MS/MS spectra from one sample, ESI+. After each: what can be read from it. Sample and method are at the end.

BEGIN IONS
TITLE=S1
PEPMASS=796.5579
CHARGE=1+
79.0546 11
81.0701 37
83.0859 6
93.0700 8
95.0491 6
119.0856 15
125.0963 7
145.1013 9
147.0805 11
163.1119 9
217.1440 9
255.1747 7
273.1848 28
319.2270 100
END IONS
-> Ion C42H79NNaO11+, likely [M+Na]+ of C42H79NO11; structure open. This scan alone may not settle the call. RT 881 s.
Fragment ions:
  79.0546: C6H7+
  81.0701: C6H9+
  83.0859: C6H11+
  93.0700: C7H9+
  95.0491: C6H7O+
  119.0856: C9H11+
  125.0963: C8H13O+
  145.1013: C11H13+
  147.0805: C10H11O+
  163.1119: C11H15O+
  217.1440: C11H21O4+
  255.1747: C18H23O+
  273.1848: C18H25O2+
  319.2270: C20H31O3+
Ranked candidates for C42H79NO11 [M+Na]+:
  Rhizoleucinoside, CCCCCCCC(CC(=O)NC(CO)CC(C)C)OC(=O)CC(CCCCCCC)OC(=O)CC(CCCCCCC)OC1OC(C)C(O)C(O)C1O: 0.47
  something else: 0.53

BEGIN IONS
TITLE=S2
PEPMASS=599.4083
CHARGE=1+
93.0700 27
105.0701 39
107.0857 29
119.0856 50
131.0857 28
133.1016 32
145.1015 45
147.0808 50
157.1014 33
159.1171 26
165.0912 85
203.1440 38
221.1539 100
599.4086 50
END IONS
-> Best ion formula, uncertain: C40H55O4+. RT 882 s.
Fragment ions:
  93.0700: C7H9+
  105.0701: C8H9+
  107.0857: C8H11+
  119.0856: C9H11+
  131.0857: C10H11+
  133.1016: C10H13+
  145.1015: C11H13+
  147.0808: C10H11O+
  157.1014: C12H13+
  159.1171: C12H15+
  165.0912: C10H13O2+
  203.1440: C14H19O+
  221.1539: C14H21O2+
  599.4086: C40H55O4+ (precursor)

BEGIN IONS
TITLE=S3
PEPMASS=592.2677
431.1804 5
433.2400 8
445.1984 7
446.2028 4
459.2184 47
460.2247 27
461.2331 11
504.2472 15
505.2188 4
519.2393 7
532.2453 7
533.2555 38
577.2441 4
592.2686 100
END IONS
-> Precursor loses C2H4O2 to 532.2453, C5H8O4 to 460.2247. No formula scored well. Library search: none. RT 883 s.

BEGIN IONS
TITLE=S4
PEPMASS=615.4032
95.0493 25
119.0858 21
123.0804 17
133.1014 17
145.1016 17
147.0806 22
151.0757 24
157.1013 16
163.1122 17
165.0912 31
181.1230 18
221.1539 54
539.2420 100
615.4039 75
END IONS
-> Low-mass fragments fit 163.1122 C11H15O+, 157.1013 C12H13+, 145.1016 C11H13+, 133.1014 C10H13+, 123.0804 C8H11O+, 119.0858 C9H11+, 95.0493 C6H7O+. No formula scored well. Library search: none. RT 884 s.

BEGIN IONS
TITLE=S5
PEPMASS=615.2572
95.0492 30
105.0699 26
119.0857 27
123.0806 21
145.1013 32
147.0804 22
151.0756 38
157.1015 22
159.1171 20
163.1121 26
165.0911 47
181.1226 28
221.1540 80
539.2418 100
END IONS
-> Low-mass fragments fit 163.1121 C11H15O+, 159.1171 C12H15+, 157.1015 C12H13+, 145.1013 C11H13+, 123.0806 C8H11O+, 119.0857 C9H11+, 105.0699 C8H9+, 95.0492 C6H7O+. Candidate ion formulas, none certain: C36H39O9+ (score 0.11, explains 100%). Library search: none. RT 885 s.

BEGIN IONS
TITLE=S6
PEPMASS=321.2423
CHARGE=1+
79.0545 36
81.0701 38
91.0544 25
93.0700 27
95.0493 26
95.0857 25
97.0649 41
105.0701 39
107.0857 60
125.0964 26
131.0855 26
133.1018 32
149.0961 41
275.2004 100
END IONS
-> Tentatively the lipid FA 18:4;O ethyl ester (C20H32O3, [M+H]+). RT 889 s.
Fragment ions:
  79.0545: C6H7+
  81.0701: C6H9+
  91.0544: C7H7+
  93.0700: C7H9+
  95.0493: C6H7O+
  95.0857: C7H11+
  97.0649: C6H9O+
  105.0701: C8H9+
  107.0857: C8H11+
  125.0964: C8H13O+
  131.0855: C10H11+
  133.1018: C10H13+
  149.0961: C10H13O+
  275.2004: C18H27O2+ loss of C2H6O

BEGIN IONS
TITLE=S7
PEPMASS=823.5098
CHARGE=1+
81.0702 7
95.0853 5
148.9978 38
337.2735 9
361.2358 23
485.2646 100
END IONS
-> Low-mass fragments fit 95.0853 C7H11+, 81.0702 C6H9+. No formula scored well. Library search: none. RT 889 s.

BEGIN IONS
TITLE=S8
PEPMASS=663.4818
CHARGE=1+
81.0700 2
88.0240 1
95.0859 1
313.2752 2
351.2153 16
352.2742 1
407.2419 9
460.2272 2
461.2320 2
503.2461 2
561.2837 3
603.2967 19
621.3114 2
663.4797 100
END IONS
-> Ion C37H68NaO8+, likely [M+Na]+ of C37H68O8; structure open. This ion alone may not settle the call. RT 891 s.
Fragment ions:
  81.0700: C6H9+
  95.0859: C7H11+
  313.2752: C19H37O3+
  351.2153: C18H32NaO5+
  407.2419: C21H36NaO6+
  663.4797: C37H68NaO8+ (precursor)

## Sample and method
Organism listed for the study: Solanum lycopersicum
MS platform: Q Exactive
Extract: methanol-water (1:1)
Method: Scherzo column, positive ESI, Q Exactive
Data set: Tomato Endophyte Positive Mode
Keywords: Tomato, Endophyte
